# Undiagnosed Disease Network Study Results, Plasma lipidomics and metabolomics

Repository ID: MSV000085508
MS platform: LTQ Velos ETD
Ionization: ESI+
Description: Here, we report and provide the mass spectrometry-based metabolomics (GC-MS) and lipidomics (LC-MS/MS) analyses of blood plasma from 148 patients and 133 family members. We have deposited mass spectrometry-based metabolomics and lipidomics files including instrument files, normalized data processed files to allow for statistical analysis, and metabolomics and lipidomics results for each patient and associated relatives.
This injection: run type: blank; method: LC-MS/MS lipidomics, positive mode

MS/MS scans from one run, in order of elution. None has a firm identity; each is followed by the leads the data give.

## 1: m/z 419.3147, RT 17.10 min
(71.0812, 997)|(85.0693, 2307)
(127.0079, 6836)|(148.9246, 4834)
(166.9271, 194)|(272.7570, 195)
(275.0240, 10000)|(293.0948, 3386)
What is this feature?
Ion formula probably C26H43O4+. This scan alone may not settle the call. Some main peaks are unassigned, so the spectrum may be mixed.

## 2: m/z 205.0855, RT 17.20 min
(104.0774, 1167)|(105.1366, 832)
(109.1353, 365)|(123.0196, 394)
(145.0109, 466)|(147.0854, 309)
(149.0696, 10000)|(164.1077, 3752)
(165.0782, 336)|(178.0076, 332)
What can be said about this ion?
Ion formula probably C12H13O3+. This scan alone may not settle the call. Some main peaks are unassigned, so the spectrum may be mixed.

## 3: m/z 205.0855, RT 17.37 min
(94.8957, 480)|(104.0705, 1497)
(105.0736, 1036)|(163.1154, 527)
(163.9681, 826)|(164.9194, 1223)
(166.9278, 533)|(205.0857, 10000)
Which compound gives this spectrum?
Ion formula probably C12H13O3+. This scan alone may not settle the call.

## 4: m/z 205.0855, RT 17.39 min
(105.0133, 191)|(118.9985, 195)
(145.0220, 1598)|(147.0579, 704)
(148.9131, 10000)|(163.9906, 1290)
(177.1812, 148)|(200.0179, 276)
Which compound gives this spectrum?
Ion formula probably C12H13O3+. This scan alone may not settle the call. Some main peaks are unassigned, so the spectrum may be mixed.

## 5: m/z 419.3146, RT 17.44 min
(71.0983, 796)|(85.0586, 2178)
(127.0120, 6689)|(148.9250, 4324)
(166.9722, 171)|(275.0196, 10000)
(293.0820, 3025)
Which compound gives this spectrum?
Ion formula probably C26H43O4+. This scan alone may not settle the call. Some main peaks are unassigned, so the spectrum may be mixed.

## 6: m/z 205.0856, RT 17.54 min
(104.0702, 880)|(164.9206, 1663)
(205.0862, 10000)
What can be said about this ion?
Ion formula probably C12H13O3+. This scan alone may not settle the call.

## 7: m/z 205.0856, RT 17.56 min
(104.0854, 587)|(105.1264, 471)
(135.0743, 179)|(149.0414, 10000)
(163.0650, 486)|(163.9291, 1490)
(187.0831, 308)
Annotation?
Ion formula probably C12H13O3+. This scan alone may not settle the call. Some main peaks are unassigned, so the spectrum may be mixed.

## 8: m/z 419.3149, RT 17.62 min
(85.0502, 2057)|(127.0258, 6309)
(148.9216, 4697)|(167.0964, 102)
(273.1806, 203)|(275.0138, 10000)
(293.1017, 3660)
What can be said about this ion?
Ion formula C26H43O4+; adduct and structure open. This scan alone may not settle the call. Some main peaks are unassigned, so the spectrum may be mixed.

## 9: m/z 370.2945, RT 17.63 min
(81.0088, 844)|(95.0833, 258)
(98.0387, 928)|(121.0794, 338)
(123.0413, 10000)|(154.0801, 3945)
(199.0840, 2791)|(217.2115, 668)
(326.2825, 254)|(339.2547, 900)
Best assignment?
Ion formula probably C21H40NO4+. This scan alone may not settle the call. Some main peaks are unassigned, so the spectrum may be mixed.

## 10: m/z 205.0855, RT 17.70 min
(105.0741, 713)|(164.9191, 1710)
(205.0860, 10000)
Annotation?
Ion formula probably C12H13O3+. This scan alone may not settle the call.

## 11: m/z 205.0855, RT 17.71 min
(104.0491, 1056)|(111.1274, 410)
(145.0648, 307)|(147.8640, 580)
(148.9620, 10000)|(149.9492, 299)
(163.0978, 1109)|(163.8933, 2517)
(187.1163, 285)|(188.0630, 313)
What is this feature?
Ion formula probably C12H13O3+. This scan alone may not settle the call. Some main peaks are unassigned, so the spectrum may be mixed.

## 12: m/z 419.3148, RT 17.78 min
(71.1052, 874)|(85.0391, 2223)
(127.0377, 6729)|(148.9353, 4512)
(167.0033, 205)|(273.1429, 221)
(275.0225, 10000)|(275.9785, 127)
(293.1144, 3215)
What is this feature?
Ion formula probably C26H43O4+. Some main peaks are unassigned, so the spectrum may be mixed.

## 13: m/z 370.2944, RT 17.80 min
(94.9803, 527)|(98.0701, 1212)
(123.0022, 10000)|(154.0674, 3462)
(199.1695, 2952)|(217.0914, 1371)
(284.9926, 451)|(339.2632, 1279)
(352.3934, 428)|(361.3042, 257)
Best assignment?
Ion formula probably C21H40NO4+. This scan alone may not settle the call. Some main peaks are unassigned, so the spectrum may be mixed.

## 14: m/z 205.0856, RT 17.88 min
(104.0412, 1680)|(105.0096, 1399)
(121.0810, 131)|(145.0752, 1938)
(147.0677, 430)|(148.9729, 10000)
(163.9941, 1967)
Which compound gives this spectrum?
Ion formula probably C12H13O3+. This scan alone may not settle the call. Some main peaks are unassigned, so the spectrum may be mixed.

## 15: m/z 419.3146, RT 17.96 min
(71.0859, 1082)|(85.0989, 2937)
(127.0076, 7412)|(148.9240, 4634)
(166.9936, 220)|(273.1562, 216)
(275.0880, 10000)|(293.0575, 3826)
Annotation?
Ion formula probably C26H43O4+. This scan alone may not settle the call. Some main peaks are unassigned, so the spectrum may be mixed.

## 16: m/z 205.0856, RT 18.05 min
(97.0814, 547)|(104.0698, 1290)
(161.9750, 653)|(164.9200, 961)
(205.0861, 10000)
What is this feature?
Ion formula probably C12H13O3+. This scan alone may not settle the call.

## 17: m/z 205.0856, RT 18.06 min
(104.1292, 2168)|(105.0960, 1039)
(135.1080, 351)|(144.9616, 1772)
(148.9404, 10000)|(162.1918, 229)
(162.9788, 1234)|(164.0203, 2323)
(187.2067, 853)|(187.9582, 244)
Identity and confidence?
Ion formula probably C12H13O3+. This scan alone may not settle the call. Some main peaks are unassigned, so the spectrum may be mixed.

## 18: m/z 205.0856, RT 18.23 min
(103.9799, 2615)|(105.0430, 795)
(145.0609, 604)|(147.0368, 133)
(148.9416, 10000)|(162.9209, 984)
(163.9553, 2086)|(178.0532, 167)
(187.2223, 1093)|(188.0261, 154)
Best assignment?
Ion formula probably C12H13O3+. This scan alone may not settle the call. Some main peaks are unassigned, so the spectrum may be mixed.

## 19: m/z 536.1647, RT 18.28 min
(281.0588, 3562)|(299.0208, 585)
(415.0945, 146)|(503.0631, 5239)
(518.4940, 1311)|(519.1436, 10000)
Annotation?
Likely siloxane background ion. This scan alone may not settle the call. Estimated probability 0.93.

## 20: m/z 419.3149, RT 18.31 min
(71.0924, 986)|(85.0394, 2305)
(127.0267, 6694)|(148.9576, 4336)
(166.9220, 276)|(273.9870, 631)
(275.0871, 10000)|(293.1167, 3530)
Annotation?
Ion formula probably C26H43O4+. This scan alone may not settle the call. Some main peaks are unassigned, so the spectrum may be mixed.

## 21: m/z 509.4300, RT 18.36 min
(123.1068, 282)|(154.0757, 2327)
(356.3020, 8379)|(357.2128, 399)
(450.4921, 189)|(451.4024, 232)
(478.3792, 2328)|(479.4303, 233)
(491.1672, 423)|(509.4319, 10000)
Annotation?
Ranked ion formulas (unconfirmed): C30H57N2O4+ (49% of fragment height). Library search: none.

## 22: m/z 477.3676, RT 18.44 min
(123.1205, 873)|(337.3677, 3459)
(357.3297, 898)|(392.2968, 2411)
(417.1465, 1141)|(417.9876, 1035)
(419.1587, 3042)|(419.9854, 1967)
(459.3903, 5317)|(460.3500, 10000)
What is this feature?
Ion formula probably C28H49N2O4+. Some main peaks are unassigned, so the spectrum may be mixed.

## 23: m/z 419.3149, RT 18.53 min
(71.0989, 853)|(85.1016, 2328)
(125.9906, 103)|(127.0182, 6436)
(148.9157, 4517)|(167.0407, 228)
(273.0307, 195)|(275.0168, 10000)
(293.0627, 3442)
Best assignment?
Ion formula probably C26H43O4+. Some main peaks are unassigned, so the spectrum may be mixed.

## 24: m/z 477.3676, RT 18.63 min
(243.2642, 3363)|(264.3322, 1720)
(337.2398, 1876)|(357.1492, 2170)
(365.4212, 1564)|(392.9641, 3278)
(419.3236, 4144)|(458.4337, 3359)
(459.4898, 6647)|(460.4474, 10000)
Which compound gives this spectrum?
Ion formula probably C28H49N2O4+. This scan alone may not settle the call. Some main peaks are unassigned, so the spectrum may be mixed.

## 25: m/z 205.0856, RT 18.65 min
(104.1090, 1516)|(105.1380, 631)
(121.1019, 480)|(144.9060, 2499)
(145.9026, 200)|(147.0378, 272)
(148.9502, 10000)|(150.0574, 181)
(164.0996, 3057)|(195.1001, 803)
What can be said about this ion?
Ion formula probably C12H13O3+. This scan alone may not settle the call. Some main peaks are unassigned, so the spectrum may be mixed.

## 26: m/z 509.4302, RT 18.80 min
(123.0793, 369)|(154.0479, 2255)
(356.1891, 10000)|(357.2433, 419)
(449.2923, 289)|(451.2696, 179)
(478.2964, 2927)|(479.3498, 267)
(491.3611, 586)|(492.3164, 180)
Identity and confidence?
Ion formula probably C30H57N2O4+. This scan alone may not settle the call. Some main peaks are unassigned, so the spectrum may be mixed.

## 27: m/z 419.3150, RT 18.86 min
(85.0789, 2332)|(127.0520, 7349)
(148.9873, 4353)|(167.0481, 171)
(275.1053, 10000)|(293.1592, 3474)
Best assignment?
Ion formula probably C26H43O4+. This scan alone may not settle the call. Some main peaks are unassigned, so the spectrum may be mixed.

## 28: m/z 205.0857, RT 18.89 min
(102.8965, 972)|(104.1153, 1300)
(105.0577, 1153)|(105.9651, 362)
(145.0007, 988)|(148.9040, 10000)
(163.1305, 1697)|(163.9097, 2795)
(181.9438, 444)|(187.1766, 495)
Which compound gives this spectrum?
Ion formula probably C12H13O3+. This scan alone may not settle the call. Some main peaks are unassigned, so the spectrum may be mixed.

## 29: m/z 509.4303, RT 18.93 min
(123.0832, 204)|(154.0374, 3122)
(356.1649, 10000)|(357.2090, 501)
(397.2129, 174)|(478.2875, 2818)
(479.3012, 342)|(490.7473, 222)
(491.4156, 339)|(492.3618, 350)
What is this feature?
Ion formula probably C30H57N2O4+. This scan alone may not settle the call.

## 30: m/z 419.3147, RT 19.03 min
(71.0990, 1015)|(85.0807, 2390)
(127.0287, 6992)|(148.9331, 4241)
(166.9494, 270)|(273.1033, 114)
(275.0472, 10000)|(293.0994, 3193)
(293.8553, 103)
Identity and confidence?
Ion formula probably C26H43O4+. This scan alone may not settle the call. Some main peaks are unassigned, so the spectrum may be mixed.

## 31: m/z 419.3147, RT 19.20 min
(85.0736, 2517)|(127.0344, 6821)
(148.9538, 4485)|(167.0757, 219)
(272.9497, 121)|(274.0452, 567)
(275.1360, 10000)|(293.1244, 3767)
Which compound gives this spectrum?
Ion formula probably C26H43O4+. This scan alone may not settle the call. Some main peaks are unassigned, so the spectrum may be mixed.

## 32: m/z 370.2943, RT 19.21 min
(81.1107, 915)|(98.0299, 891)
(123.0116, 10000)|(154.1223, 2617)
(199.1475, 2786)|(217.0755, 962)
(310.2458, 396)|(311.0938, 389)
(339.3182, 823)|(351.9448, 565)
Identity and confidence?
Ion formula probably C21H40NO4+.

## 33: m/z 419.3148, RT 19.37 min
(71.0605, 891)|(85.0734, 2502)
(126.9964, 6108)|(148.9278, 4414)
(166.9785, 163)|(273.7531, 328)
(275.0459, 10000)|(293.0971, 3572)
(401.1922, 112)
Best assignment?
Ion formula C26H43O4+; adduct and structure open. This scan alone may not settle the call. Some main peaks are unassigned, so the spectrum may be mixed.

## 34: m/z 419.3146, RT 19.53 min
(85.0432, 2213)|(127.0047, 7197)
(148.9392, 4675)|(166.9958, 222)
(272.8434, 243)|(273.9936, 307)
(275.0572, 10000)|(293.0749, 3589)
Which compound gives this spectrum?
Ion formula probably C26H43O4+. This scan alone may not settle the call. Some main peaks are unassigned, so the spectrum may be mixed.
